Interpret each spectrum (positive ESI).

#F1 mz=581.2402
225.1018 Th, 4 <C14H13N2O+> / 267.1144 Th, 2 / 285.1241 Th, 5 / 297.1264 Th, 4 <C22H17O+> / 449.1949 Th, 3 / 508.2105 Th, 22 <C32H30NO5+ (CH3N3O lost)> / 509.2140 Th, 4 / 522.2257 Th, 3 / 523.2386 Th, 5 / 537.2430 Th, 4 / 538.2597 Th, 2 / 563.2299 Th, 4 <C33H31N4O5+ (H2O lost)> / 566.2172 Th, 4 <C32H30N4O6+•> / 581.2387 Th, 100 <precursor>
Which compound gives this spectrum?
Ion formula probably C33H33N4O6+.
Chance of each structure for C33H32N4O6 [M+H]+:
pterocellin F, COc1cn2c(c(Cc3c4n(cc(OC)c3=O)-c3c(ccnc3CC(C)C)C4=O)c1=O)C(=O)c1ccnc(CC(C)C)c1-2, p=0.08
CCC1=C(C)c2cc3nc(cc4[nH]c(c5c6[nH]c(cc1n2)c(C)c6C(=O)OC5=O)C(CCC(=O)O)C4C)C(C)=C3C(C)=O, p=0.06
not listed, p=0.86

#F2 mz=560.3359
60.0807 Th, 1 / 86.0961 Th, 8 <C5H12N+> / 104.1067 Th, 82 <C5H14NO+> / 124.9999 Th, 1 / 131.0831 Th, 1 / 184.0734 Th, 100 <C5H15NO4P+> / 185.0782 Th, 3 / 258.1097 Th, 1 / 524.3127 Th, 9 <C28H47NO6P+ (2 H2O lost)> / 525.3218 Th, 1 / 542.3237 Th, 86 <C28H49NO7P+ (H2O lost)> / 543.3277 Th, 9 / 560.3287 Th, 2 <precursor>
Best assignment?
Likely the lipid LPC 20:4;O (C28H50NO8P, [M+H]+).

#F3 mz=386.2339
117.0697 Th, 26 <C9H9+> / 131.0852 Th, 13 <C10H11+> / 163.0751 Th, 5 <C10H11O2+> / 173.1325 Th, 47 <C13H17+> / 174.1360 Th, 2 / 189.0906 Th, 3 / 219.1373 Th, 2 / 277.1965 Th, 5 / 323.2005 Th, 100 <C22H27O2+ (CH5NO2 lost)> / 324.2043 Th, 7
Best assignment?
[M+NH4]+ of C23H28O4; best candidate, uncertain: CC(C(=O)O)c1ccc(CCCCCc2ccc(C(C)C(=O)O)cc2)cc1.
Chance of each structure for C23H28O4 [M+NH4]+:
CC(C(=O)O)c1ccc(CCCCCc2ccc(C(C)C(=O)O)cc2)cc1, p=0.54
2-[4-[7-[4-(carboxymethyl)phenyl]heptyl]phenyl]acetic acid, O=C(O)Cc1ccc(CCCCCCCc2ccc(CC(=O)O)cc2)cc1, p=0.09
CC(C(=O)O)c1ccc(CC(C)(C)Cc2ccc(C(C)C(=O)O)cc2)cc1, p=0.05
not listed, p=0.32

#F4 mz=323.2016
55.0545 Th, 3 / 81.0701 Th, 11 <C6H9+> / 91.0543 Th, 2 / 105.0697 Th, 17 <C8H9+> / 107.0491 Th, 3 / 117.0695 Th, 19 <C9H9+> / 119.0848 Th, 5 <C9H11+> / 131.0854 Th, 100 <C10H11+> / 132.0875 Th, 3 / 145.1005 Th, 5 <C11H13+> / 163.0748 Th, 14 <C10H11O2+> / 173.1318 Th, 21 <C13H17+> / 277.1953 Th, 3
What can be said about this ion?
Likely formula C22H26O2 ([M+H]+, ion C22H27O2+).

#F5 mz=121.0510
41.0386 Th, 2 / 51.0234 Th, 3 / 52.0176 Th, 5 <C3H2N+ (C2H3N3 lost)> / 55.0539 Th, 4 / 65.0397 Th, 5 / 67.0294 Th, 19 <C3H3N2+ (C2H2N2 lost)> / 67.0525 Th, 4 / 77.0383 Th, 8 / 79.0552 Th, 10 / 91.0544 Th, 4 / 93.0690 Th, 7 / 94.0397 Th, 62 <C4H4N3+ (HCN lost)> / 105.0703 Th, 4 / 121.0505 Th, 100 <precursor>
What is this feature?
[M+H]+ of C5H4N4; best candidate, uncertain: Purine, c1ncc2nc[nH]c2n1. This spectrum alone may not be enough to confirm it.
Chance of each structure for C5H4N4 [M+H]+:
Purine, c1ncc2nc[nH]c2n1, p=0.59
not listed, p=0.41

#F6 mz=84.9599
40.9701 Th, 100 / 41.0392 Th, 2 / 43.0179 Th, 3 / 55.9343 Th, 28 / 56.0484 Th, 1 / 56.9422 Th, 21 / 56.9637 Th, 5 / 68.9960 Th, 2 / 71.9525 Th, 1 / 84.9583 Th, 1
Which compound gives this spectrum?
Reads as inorganic or metal-containing ion.

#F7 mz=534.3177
60.0812 Th, 3 / 86.0960 Th, 8 <C5H12N+> / 104.1071 Th, 100 <C5H14NO+> / 105.1098 Th, 4 / 177.0840 Th, 2 / 184.0732 Th, 81 <C5H15NO4P+> / 240.1000 Th, 2 / 340.2672 Th, 2 / 341.2753 Th, 4 / 358.2828 Th, 9 / 498.2856 Th, 2 / 516.3082 Th, 14 <C26H47NO7P+ (H2O lost)> / 517.3090 Th, 2 / 534.3190 Th, 92 <precursor>
Best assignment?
Likely the lipid PC 18:2 (C26H48NO8P, [M+H]+).

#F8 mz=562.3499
60.0806 Th, 2 / 86.0973 Th, 2 / 104.1063 Th, 76 <C5H14NO+> / 159.1102 Th, 2 / 184.0735 Th, 68 <C5H15NO4P+> / 235.0940 Th, 1 / 255.2056 Th, 2 / 491.3175 Th, 2 / 526.3286 Th, 13 <C28H49NO6P+ (2 H2O lost)> / 527.3320 Th, 2 / 544.3387 Th, 100 <C28H51NO7P+ (H2O lost)> / 545.3397 Th, 13 / 546.3143 Th, 2 / 562.3486 Th, 2 <precursor>
What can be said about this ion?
Likely the lipid PC 20:2 (C28H52NO8P, [M+H]+).

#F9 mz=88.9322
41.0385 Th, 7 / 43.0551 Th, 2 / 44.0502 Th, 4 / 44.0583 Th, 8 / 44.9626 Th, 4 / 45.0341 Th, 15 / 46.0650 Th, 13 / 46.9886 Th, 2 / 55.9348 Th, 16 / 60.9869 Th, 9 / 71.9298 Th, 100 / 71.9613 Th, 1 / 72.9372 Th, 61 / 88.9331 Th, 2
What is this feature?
Reads as inorganic or metal-containing ion.

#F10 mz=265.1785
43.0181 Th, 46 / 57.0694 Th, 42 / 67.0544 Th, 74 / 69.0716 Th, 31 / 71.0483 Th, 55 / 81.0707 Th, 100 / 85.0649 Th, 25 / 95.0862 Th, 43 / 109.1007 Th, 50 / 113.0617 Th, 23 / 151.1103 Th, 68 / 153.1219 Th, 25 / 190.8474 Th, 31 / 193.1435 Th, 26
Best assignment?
Small ions: 109.1007 C8H13+, 85.0649 C5H9O+, 67.0544 C5H7+, 57.0694 C4H9+, 43.0181 C2H3O+. No formula scored well. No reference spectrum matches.

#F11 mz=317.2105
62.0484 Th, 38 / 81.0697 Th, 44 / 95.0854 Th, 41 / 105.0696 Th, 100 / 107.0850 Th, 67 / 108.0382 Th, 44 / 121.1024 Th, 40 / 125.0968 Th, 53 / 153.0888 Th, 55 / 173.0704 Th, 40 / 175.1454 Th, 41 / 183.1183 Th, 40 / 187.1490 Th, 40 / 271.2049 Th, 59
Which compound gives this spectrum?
Ion formula probably C20H29O3+. This spectrum alone may not be enough to confirm it. Some main peaks are unassigned, so the spectrum may be mixed.

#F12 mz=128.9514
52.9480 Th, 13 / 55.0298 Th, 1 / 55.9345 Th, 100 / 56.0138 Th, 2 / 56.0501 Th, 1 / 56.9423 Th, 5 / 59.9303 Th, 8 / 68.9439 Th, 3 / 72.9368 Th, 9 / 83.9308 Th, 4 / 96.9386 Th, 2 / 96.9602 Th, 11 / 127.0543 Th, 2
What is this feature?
Reads as inorganic or metal-containing ion.

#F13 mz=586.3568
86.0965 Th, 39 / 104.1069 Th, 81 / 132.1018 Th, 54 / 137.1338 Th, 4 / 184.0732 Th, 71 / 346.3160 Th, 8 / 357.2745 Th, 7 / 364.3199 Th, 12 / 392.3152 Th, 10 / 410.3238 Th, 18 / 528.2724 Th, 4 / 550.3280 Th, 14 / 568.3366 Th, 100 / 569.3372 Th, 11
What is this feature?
Precursor loses C6H8O6 to 410.3238. Small ions: 132.1018 C6H14NO2+, 104.1069 C5H14NO+, 86.0965 C5H12N+. Often a marker: 104.1069 (choline); isomers are possible. No formula scored well. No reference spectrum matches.

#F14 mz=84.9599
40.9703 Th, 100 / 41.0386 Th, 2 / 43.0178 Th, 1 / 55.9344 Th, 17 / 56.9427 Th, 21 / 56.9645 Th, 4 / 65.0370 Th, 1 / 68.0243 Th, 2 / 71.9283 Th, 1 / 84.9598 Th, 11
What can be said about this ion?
Reads as inorganic or metal-containing ion.

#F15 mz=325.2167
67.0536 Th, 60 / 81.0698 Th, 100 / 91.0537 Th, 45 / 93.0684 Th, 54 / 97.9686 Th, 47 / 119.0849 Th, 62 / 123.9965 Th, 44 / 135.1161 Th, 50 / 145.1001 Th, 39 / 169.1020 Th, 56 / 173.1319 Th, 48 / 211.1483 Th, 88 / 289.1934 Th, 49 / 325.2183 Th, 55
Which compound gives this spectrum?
Tentative formulas, best first: C22H29O2+ (45% of fragment height). Assuming C22H29O2+: main product ions: 211.1483 C16H19+, 173.1319 C13H17+, 145.1001 C11H13+, 135.1161 C10H15+, 119.0849 C9H11+, 91.0537 C7H7+, 81.0698 C6H9+, 67.0536 C5H7+. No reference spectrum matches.

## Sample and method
Species: Homo sapiens
Instrument: 6545 Q-TOF LC/MS
Study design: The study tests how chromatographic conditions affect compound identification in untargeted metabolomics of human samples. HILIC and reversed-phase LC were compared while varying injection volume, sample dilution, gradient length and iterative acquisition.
Sample metadata: dose: 25 uL injection
Dataset: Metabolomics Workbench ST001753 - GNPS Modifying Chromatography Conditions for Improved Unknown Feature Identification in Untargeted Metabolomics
